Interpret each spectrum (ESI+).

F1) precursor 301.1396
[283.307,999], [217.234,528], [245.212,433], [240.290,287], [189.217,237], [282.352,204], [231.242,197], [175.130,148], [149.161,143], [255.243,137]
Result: Best ion formula, uncertain: C16H22NaO4+. This scan alone may not settle the call. Retention 28.3 min.

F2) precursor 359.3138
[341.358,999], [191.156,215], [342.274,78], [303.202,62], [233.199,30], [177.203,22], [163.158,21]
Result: Ion formula C21H43O4+; adduct and structure open. This scan alone may not settle the call. Retention 28.6 min.

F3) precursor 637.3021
[637.303,999] precursor, [581.240,402] C29H43O8P2+ (C4H8 lost), [449.147,290] C19H31O8P2+, [393.085,96] C15H23O8P2+, [525.178,74] C25H35O8P2+, [337.023,60] C11H15O8P2+, [147.116,43] C11H15+, [271.205,25] C19H27O+, [239.046,22] C11H12O4P+, [469.116,18] C21H27O8P2+
Result: Best ion formula, uncertain: C33H51O8P2+. Retention 28.7 min.
Possible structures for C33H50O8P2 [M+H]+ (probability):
  CC(C)(C)c1ccc(OP2(=O)OCC3(CO2)COP(=O)(Oc2ccc(C(C)(C)C)cc2C(C)(C)C)OC3)c(C(C)(C)C)c1 (41%)
  not listed (59%)

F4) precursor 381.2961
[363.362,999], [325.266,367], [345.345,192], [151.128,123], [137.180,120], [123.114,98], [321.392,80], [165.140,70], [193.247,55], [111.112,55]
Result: Best ion formula, uncertain: C21H42NaO4+. This ion alone may not settle the call. Retention 28.4 min.

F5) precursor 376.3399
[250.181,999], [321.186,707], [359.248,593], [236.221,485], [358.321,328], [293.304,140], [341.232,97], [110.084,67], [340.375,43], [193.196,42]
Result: Best ion formula, uncertain: C21H46NO4+. This ion alone may not settle the call. Retention 28.7 min.

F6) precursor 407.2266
[123.117,999] C9H15+, [136.972,872] C3H5O2S2+, [109.101,624] C8H13+, [111.116,502] C8H15+, [95.085,419] C7H11+, [151.148,329] C11H19+, [137.132,266] C10H17+, [97.101,240] C7H13+, [121.101,215] C9H13+, [163.148,147] C12H19+
Result: Ion C20H39O4S2+, likely [M+H]+ of C20H38O4S2; structure open. Retention 28.3 min.

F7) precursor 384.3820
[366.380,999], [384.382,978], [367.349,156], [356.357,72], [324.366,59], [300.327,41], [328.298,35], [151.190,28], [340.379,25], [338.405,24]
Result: Best ion formula, uncertain: C24H50NO2+. Much of the strong signal is not assigned to this ion. Retention 28.3 min.

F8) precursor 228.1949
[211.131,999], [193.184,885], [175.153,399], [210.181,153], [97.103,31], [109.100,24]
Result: Best ion formula, uncertain: C13H26NO2+. Much of the strong signal is not assigned to this ion. Retention 28.4 min.

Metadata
Organism or sample type: Homo sapiens
Acquired on: LTQ Orbitrap Velos
Preparation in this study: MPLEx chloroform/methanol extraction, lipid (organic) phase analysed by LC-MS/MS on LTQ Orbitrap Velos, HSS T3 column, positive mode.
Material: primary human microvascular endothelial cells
Treatment: mock infection
Extract: MPLEx chloroform phase (lipids)
Method: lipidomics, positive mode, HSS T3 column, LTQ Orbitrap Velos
Time: 0 h
Data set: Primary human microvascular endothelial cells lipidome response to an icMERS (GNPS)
Tags: omics, lipidomics, MERS-CoV
Repository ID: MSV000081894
